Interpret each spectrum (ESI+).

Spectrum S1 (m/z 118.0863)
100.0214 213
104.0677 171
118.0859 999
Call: Tentative composition C5H12NO2+. This scan alone may not settle the call. Retention time: 7.3 min.

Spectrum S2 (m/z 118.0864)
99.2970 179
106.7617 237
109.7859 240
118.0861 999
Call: Ion formula C5H12NO2+; adduct and structure open. This scan alone may not settle the call. Retention time: 7.0 min.

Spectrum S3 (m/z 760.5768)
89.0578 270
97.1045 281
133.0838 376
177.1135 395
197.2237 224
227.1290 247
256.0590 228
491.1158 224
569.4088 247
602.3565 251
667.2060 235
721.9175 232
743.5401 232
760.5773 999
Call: Tentative composition C38H82NO13+. This scan alone may not settle the call. Retention time: 7.4 min.

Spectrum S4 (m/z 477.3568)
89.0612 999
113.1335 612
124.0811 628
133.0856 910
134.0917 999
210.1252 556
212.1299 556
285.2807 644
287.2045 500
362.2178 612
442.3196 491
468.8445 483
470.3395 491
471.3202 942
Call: Tentative composition C29H49O5+. This scan alone may not settle the call. Much of the strong signal is not assigned to this ion. Retention time: 7.3 min.

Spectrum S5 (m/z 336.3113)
89.0593 160
99.1188 124
111.1188 58
133.0846 278
133.1127 78
151.0965 527 C6H15O4+
152.0985 78
169.1936 61 C12H25+
206.9014 68
257.2459 131 C16H33O2+
319.2852 999 C18H39O4+
320.2853 85
321.2934 66
331.2178 76
Call: [M+NH4]+ of C18H38O4; probably Triethylene Glycol Monododecyl Ether, CCCCCCCCCCCCOCCOCCOCCO or a near isomer. Likely class: Organooxygen compounds. Confidence 0.76. Retention time: 6.9 min.
Chance of each structure for C18H38O4 [M+NH4]+: Triethylene Glycol Monododecyl Ether, CCCCCCCCCCCCOCCOCCOCCO, p=76%; something else, p=24%

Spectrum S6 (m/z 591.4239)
81.0240 81
107.0866 83 C8H11+
150.8997 97
236.1632 95
247.2485 83
331.2073 81
345.7702 87
411.3634 999 C29H47O+
411.4502 103
412.3658 334
412.4467 103
429.3753 212 C29H49O2+
529.4319 92
589.4315 209
Call: Tentative composition C35H59O7+. Confidence 0.63. Retention time: 7.5 min.

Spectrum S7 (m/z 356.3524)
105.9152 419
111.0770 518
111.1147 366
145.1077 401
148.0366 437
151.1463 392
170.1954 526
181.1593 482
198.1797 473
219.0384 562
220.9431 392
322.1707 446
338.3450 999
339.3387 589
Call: Ion formula C22H46NO2+; adduct and structure open. Much of the strong signal is not assigned to this ion. Retention time: 7.3 min.

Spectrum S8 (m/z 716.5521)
89.0594 161 C4H9O2+
111.1169 70 C8H15+
133.0847 290 C6H13O3+
134.0894 85
177.1120 125 C8H17O4+
179.1274 71 C8H19O4+
221.1393 122 C10H21O5+
312.1417 72
325.2719 93 C20H37O3+
334.1660 74
373.3274 80 C22H45O4+
699.5359 107
700.5248 105 C35H74NO12+
716.5502 999 C36H78NO12+ (precursor)
Call: Tentative composition C36H78NO12+. Confidence 0.57. Retention time: 7.5 min.

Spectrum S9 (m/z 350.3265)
89.0593 242
97.0996 90
133.0877 170
134.0916 180
151.0966 681 C6H15O4+
152.0983 105
169.1053 102
271.2610 100 C17H35O2+
273.1797 109
308.0772 90
333.3008 999 C19H41O4+
333.3557 89
334.3060 287
335.3043 100
Call: Tentative composition C19H44NO4+. This scan alone may not settle the call. Confidence 0.72. Retention time: 7.3 min.
Chance of each structure for C19H40O4 [M+NH4]+: 2-[2-(2-tridecoxyethoxy)ethoxy]ethanol, CCCCCCCCCCCCCOCCOCCOCCO, p=28%; 2-[2-(2-tridecan-2-yloxyethoxy)ethoxy]ethanol, CCCCCCCCCCCC(C)OCCOCCOCCO, p=4%; something else, p=68%

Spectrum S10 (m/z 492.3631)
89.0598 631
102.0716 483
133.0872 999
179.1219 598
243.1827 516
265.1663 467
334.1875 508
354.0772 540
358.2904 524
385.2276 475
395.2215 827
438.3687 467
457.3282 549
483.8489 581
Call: Precursor loses H2O + NH3 to 457.3282. Fragments with one fitting formula: 89.0598 C4H9O2+. Retention time: 7.0 min.

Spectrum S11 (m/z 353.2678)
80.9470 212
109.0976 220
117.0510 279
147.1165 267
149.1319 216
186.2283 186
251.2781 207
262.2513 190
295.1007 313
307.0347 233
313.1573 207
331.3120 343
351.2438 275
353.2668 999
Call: Ion formula C19H38NaO4+; adduct and structure open. This ion alone may not settle the call. Much of the strong signal is not assigned to this ion. Retention time: 7.4 min.

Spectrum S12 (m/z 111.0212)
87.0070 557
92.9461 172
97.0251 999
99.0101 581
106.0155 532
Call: Tentative composition C2H8O3P+. This scan alone may not settle the call. Much of the strong signal is not assigned to this ion. Retention time: 7.4 min.

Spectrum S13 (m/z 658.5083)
89.0599 43 C4H9O2+
115.0764 35 C6H11O2+
117.0897 50 C6H13O2+
127.1490 33 C9H19+
133.0858 62 C6H13O3+
177.1120 151 C8H17O4+
183.2153 48
185.8894 35
348.7299 32
426.2915 33
641.4841 130 C33H69O11+
642.4783 72 C32H68NO11+
643.4861 52
658.5099 999 C33H72NO11+ (precursor)
Call: Tentative composition C33H72NO11+. Confidence 0.57. Retention time: 7.1 min.

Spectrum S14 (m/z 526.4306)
85.1166 89
132.9775 115
133.0846 155
159.1009 105 C8H15O3+
177.1109 201
179.1326 81
220.9372 84
249.2215 84 C17H29O+
327.2101 164
414.2653 81
465.3342 82
509.4049 818 C27H57O8+
510.4088 129
526.4308 999 C27H60NO8+ (precursor)
Call: C27H60NO8+; most likely C27H56O8 as [M+NH4]+. No structure assigned. Likely class: Organooxygen compounds. This scan alone may not settle the call. Confidence 0.85. Retention time: 7.0 min.
Chance of each structure for C27H56O8 [M+NH4]+: CCCCCCCCCCCCCOCCOCCOCCOCCOCCOCCOCCO, p=18%; CC(C)CCCCCCCCCCOCCOCCOCCOCCOCCOCCOCCO, p=13%; something else, p=69%

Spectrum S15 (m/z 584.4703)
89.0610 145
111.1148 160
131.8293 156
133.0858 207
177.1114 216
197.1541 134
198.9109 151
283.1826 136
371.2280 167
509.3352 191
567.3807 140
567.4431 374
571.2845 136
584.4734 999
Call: Tentative composition C30H66NO9+. This scan alone may not settle the call. Retention time: 7.5 min.

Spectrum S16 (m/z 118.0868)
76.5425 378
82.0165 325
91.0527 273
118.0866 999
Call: Ion formula C5H12NO2+; adduct and structure open. This scan alone may not settle the call. Retention time: 7.2 min.

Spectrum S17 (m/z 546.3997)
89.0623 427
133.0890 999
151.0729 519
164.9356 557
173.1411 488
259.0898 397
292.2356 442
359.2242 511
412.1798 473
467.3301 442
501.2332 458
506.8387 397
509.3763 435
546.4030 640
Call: Tentative composition C29H56NO8+. This scan alone may not settle the call. Much of the strong signal is not assigned to this ion. Retention time: 6.7 min.

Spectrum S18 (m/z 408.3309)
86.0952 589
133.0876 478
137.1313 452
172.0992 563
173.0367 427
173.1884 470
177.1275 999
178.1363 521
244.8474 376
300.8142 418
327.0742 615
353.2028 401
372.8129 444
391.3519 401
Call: Fragments with one fitting formula: 173.1884 C11H25O+, 86.0952 C5H12N+. Retention time: 7.5 min.

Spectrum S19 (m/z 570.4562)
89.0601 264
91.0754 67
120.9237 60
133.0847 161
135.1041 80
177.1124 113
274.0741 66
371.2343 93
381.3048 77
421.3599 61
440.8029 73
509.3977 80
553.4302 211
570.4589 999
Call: Precursor loses NH3 to 553.4302. Fragments with one fitting formula: 91.0754 C4H11O2+, 89.0601 C4H9O2+. Retention time: 7.0 min.

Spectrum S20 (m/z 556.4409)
89.0592 176 C4H9O2+
117.0909 53 C6H13O2+
133.0861 147 C6H13O3+
135.1004 73 C6H15O3+
169.1906 50
177.1119 119 C8H17O4+
178.1232 76 C11H16NO+
257.2511 83
301.2739 61 C18H37O3+
371.2263 191 C16H35O9+
489.9222 59
539.4172 513 C28H59O9+
540.4233 190
556.4406 999 C28H62NO9+ (precursor)
Call: C28H62NO9+; most likely C28H58O9 as [M+NH4]+. No structure assigned. Confidence 0.90. Retention time: 6.8 min.
Chance of each structure for C28H58O9 [M+NH4]+: Octaethylene glycol monododecyl ether, CCCCCCCCCCCCOCCOCCOCCOCCOCCOCCOCCOCCO, p=50%; CCCCCCOCCOCCOCCOCCOCCOCCOCCOCCOCCCCCC, p=4%; something else, p=46%

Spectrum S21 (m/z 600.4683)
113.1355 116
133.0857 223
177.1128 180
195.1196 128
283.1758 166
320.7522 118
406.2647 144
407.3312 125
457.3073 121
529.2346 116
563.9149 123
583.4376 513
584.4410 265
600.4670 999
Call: Ion formula C30H66NO10+; adduct and structure open. Retention time: 6.9 min.

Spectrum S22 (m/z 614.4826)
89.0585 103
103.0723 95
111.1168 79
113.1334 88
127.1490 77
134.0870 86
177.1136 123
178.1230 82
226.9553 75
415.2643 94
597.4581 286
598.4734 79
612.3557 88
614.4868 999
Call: Ion formula C31H68NO10+; adduct and structure open. This scan alone may not settle the call. Retention time: 6.9 min.

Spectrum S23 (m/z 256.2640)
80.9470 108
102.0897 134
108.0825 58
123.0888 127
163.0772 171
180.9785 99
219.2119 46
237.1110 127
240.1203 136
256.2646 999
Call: Tentative composition C16H34NO+. This scan alone may not settle the call. Retention time: 7.3 min.

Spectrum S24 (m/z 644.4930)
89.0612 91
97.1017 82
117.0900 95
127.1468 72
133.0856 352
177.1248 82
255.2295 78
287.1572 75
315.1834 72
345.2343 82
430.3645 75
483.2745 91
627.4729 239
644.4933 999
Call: Ion formula C32H70NO11+; adduct and structure open. This scan alone may not settle the call. Retention time: 6.8 min.

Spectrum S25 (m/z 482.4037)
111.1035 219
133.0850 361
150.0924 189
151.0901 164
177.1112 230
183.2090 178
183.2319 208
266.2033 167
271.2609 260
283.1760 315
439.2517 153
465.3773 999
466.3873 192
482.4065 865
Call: Ion formula C25H56NO7+; adduct and structure open. This scan alone may not settle the call. Retention time: 7.0 min.

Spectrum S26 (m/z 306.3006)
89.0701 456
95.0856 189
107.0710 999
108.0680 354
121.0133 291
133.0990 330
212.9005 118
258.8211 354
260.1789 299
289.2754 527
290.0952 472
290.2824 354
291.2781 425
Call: Tentative composition C17H40NO3+. This ion alone may not settle the call. Retention time: 7.3 min.

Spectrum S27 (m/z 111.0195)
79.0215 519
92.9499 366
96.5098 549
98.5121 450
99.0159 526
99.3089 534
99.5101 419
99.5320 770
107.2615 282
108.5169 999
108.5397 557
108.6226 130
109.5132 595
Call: Tentative composition C2H8O3P+. This scan alone may not settle the call. Much of the strong signal is not assigned to this ion. Retention time: 7.3 min.

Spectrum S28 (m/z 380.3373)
89.0602 92
111.1189 43
117.0907 43 C6H13O2+
133.0873 72
155.1043 45
177.1107 68
195.1235 418 C8H19O5+
196.1281 96
258.2501 48
308.9396 52
311.1448 50
362.2563 55
363.3117 999 C20H43O5+
364.3116 338
Call: [M+NH4]+ of C20H42O5; probably 3,6,9,12-Tetraoxatetracosan-1-ol, CCCCCCCCCCCCOCCOCCOCCOCCO or a near isomer. This scan alone may not settle the call. Confidence 0.74. Retention time: 6.9 min.
Chance of each structure for C20H42O5 [M+NH4]+: 3,6,9,12-Tetraoxatetracosan-1-ol, CCCCCCCCCCCCOCCOCCOCCOCCO, p=74%; something else, p=26%

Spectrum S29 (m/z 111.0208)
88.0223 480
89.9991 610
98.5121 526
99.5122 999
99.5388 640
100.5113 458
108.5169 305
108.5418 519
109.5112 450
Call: Tentative composition C2H8O3P+. This scan alone may not settle the call. Much of the strong signal is not assigned to this ion. Retention time: 7.4 min.

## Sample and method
Organism: Homo sapiens
Mass spectrometer: maXis
This injection: treatment: personal products resumed; method: C18 positive ESI, maXis Q-TOF; material: skin swab, Foot; time: week 9; clinical group: healthy
Dataset: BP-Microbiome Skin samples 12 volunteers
